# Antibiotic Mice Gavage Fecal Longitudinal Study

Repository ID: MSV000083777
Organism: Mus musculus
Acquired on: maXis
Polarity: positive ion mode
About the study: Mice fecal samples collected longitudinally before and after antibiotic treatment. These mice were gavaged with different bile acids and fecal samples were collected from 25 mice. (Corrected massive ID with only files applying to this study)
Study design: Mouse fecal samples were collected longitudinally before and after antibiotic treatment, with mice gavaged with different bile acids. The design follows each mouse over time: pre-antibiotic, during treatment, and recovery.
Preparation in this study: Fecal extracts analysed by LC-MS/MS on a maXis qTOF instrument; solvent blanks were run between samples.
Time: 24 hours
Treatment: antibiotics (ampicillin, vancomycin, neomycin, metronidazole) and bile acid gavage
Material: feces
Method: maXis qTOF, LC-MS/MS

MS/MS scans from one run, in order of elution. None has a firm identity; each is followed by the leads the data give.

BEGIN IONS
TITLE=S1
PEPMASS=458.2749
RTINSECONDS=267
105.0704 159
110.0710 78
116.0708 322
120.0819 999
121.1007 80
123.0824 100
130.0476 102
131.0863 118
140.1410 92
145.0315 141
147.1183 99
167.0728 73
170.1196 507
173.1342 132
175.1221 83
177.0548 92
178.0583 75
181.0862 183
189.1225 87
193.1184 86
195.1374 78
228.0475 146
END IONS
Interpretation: Best ion formula, uncertain: C23H40NO8+. The call may need more than this one scan.

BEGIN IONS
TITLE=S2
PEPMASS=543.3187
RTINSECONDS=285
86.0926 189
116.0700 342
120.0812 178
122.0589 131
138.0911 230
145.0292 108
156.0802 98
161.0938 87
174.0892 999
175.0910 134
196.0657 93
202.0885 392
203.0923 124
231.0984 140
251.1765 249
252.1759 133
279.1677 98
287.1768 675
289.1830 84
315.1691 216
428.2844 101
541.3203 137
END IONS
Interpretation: By mass alone: 156.0802 C11H10N+, 138.0911 C8H12NO+, 120.0812 C8H10N+, 116.0700 C5H10NO2+.

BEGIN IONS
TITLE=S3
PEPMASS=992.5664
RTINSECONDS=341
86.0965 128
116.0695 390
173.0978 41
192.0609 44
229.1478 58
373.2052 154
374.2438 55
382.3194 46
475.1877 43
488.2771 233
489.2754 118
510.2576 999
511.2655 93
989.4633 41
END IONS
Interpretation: Ion C52H78N7O12+, likely [2M+NH4]+ of C26H37N3O6; structure open. This ion alone may not settle the call.
Peaks: 86.0965 = C5H12N+ | 192.0609 = C5H10N3O5+ | 374.2438 = C21H32N3O3+ | 382.3194 = C25H40N3+

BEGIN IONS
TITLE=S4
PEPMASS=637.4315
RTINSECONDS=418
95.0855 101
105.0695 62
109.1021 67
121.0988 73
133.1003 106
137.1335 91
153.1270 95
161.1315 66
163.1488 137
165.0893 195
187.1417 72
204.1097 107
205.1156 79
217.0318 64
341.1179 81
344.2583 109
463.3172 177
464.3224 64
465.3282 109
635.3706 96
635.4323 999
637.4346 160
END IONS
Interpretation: By mass alone: 161.1315 C12H17+, 133.1003 C10H13+, 105.0695 C8H9+, 95.0855 C7H11+.

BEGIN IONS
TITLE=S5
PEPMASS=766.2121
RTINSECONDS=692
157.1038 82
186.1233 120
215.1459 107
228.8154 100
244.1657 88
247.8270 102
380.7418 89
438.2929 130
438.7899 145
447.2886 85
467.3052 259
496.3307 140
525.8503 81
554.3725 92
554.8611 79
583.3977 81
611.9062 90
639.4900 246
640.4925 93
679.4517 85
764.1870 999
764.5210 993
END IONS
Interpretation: Unassigned.
